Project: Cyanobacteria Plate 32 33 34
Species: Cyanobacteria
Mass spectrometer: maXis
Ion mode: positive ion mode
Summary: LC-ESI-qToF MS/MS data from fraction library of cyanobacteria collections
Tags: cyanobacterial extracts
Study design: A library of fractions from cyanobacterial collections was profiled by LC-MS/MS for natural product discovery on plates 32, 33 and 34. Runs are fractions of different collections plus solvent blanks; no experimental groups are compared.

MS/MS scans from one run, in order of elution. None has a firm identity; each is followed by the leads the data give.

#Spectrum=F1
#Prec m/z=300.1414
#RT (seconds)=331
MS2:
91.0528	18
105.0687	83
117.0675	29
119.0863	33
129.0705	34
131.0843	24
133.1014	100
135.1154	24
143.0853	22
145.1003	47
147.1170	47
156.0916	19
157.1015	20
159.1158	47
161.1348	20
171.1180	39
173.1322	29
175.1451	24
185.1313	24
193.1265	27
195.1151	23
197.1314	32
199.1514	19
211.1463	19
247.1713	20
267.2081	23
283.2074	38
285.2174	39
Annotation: By mass alone: 173.1322 C13H17+, 157.1015 C12H13+, 147.1170 C11H15+, 143.0853 C11H11+, 129.0705 C10H9+, 119.0863 C9H11+. Tentative formulas, best first: C18H22NOS+ (score 0.40, explains 60%). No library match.

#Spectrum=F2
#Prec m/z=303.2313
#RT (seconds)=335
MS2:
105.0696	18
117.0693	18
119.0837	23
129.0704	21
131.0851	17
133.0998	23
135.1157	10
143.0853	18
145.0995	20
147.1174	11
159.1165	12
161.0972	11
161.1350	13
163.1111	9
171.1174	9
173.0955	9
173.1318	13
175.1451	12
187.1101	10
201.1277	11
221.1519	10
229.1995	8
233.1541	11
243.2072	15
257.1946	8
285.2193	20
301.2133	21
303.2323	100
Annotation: Ion formula C20H31O2+; adduct and structure open.

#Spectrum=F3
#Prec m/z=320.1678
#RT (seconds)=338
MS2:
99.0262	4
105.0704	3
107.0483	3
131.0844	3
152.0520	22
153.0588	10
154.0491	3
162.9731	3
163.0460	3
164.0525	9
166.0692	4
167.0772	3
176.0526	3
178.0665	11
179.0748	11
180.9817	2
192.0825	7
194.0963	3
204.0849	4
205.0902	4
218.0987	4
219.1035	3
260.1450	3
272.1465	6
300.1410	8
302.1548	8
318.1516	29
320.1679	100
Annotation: Best ion formula, uncertain: C18H26NO2S+.

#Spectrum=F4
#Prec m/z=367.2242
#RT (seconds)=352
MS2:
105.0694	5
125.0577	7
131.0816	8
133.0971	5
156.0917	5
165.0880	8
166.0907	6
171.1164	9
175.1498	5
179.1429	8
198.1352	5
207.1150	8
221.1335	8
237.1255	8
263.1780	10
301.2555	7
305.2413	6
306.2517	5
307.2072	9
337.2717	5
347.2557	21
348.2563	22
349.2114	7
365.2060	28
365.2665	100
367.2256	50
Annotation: Best ion formula, uncertain: C22H32NaO3+. Another ion of the same compound would help confirm this. Some main peaks are unassigned, so the spectrum may be mixed.

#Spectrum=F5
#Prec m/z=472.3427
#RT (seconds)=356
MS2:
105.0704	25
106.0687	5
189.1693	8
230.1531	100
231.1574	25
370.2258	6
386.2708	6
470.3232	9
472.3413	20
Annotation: Tentative formulas, best first: C29H46NO4+ (score 0.81, explains 77%). If C29H46NO4+: main product ions: 386.2708 C24H36NO3+, 230.1531 C15H20NO+, 105.0704 C8H9+. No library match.

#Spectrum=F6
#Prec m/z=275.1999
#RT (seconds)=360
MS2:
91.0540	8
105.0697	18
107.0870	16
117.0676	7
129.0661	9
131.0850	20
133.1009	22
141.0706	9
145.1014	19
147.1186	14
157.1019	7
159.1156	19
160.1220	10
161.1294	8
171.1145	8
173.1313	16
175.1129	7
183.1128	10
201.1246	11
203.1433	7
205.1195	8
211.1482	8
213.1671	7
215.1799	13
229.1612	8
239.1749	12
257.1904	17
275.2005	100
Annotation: Ion formula C18H27O2+; adduct and structure open.
